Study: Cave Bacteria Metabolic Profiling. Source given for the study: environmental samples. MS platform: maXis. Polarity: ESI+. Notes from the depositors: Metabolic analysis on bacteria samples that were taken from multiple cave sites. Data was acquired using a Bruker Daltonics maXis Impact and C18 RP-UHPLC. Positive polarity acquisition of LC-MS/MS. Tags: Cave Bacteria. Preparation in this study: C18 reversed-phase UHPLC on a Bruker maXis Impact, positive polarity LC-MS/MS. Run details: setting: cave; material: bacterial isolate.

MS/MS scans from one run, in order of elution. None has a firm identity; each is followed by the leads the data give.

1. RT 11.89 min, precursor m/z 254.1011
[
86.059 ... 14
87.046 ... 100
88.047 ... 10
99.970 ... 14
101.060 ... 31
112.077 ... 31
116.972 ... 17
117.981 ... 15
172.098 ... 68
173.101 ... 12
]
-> C10H17NNaO5+; most likely C10H17NO5 as [M+Na]+. No structure assigned. Likely class: Carboxylic acids and derivatives. This scan alone may not settle the call. (p = 0.75).
Annotated peaks: 86.059: C4H8NO+ (loss of C6H9NaO4); 87.046: C4H7O2+ (loss of C6H10NNaO3); 101.060: C5H9O2+ (loss of C5H8NNaO3); 112.077: C6H10NO+ (loss of C4H7NaO4); 172.098: C8H14NO3+ (loss of C2H3NaO2)
Chance of each structure for C10H17NO5 [M+Na]+: 2-[acetyl(2-acetyloxyethyl)amino]ethyl acetate, CC(=O)OCCN(CCOC(C)=O)C(C)=O (0.37); none of these (0.63)

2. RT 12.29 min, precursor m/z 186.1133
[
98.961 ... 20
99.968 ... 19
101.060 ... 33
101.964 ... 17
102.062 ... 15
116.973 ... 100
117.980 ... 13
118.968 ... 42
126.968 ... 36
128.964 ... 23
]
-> Ion formula probably C9H16NO3+. The call may need more than this one scan. Much of the strong signal is not assigned to this ion.

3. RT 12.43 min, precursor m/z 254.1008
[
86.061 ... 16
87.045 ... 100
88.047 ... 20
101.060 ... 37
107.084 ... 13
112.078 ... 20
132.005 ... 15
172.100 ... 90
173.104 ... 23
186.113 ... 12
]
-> C10H17NNaO5+; most likely C10H17NO5 as [M+Na]+. No structure assigned. Likely class: Carboxylic acids and derivatives. This scan alone may not settle the call. (p = 0.74).
Annotated peaks: 86.061: C4H8NO+ (loss of C6H9NaO4); 87.045: C4H7O2+ (loss of C6H10NNaO3); 101.060: C5H9O2+ (loss of C5H8NNaO3); 112.078: C6H10NO+ (loss of C4H7NaO4); 186.113: C9H16NO3+ (loss of CHNaO2)
Chance of each structure for C10H17NO5 [M+Na]+: 2-[acetyl(2-acetyloxyethyl)amino]ethyl acetate, CC(=O)OCCN(CCOC(C)=O)C(C)=O (0.37); none of these (0.63)

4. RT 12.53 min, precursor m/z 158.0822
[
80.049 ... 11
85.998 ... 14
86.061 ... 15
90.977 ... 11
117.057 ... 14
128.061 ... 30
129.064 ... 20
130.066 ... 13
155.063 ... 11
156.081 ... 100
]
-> Ion formula probably C7H12NO3+. This scan alone may not settle the call. Much of the strong signal is not assigned to this ion.

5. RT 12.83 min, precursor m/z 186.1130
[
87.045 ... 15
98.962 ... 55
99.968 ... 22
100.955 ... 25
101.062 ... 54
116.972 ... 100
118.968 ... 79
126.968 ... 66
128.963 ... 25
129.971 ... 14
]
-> Ion formula probably C9H16NO3+. The call may need more than this one scan. Much of the strong signal is not assigned to this ion.

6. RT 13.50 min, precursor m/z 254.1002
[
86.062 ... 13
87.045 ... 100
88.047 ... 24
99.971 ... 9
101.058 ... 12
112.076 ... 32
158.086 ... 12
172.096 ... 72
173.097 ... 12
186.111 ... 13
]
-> C10H17NNaO5+; most likely C10H17NO5 as [M+Na]+. No structure assigned. Likely class: Carboxylic acids and derivatives. This scan alone may not settle the call. (p = 0.75).
Annotated peaks: 86.062: C4H8NO+ (loss of C6H9NaO4); 87.045: C4H7O2+ (loss of C6H10NNaO3); 101.058: C5H9O2+ (loss of C5H8NNaO3); 112.076: C6H10NO+ (loss of C4H7NaO4)
Chance of each structure for C10H17NO5 [M+Na]+: 2-[acetyl(2-acetyloxyethyl)amino]ethyl acetate, CC(=O)OCCN(CCOC(C)=O)C(C)=O (0.37); none of these (0.63)

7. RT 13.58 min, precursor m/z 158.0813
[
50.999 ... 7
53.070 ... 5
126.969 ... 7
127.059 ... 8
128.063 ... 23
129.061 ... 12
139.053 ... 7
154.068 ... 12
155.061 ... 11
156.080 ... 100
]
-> Ion formula probably C7H12NO3+. This scan alone may not settle the call. Much of the strong signal is not assigned to this ion.

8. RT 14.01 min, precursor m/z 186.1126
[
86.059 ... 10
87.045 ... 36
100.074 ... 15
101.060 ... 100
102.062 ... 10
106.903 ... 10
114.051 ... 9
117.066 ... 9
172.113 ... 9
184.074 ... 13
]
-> C9H16NO3+; most likely C9H15NO3 as [M+H]+. No structure assigned. (p = 0.81).
Annotated peaks: 86.059: C4H8NO+ (loss of C5H8O2); 87.045: C4H7O2+ (loss of C5H9NO); 100.074: C5H10NO+ (loss of C4H6O2); 101.060: C5H9O2+ (loss of C4H7NO)
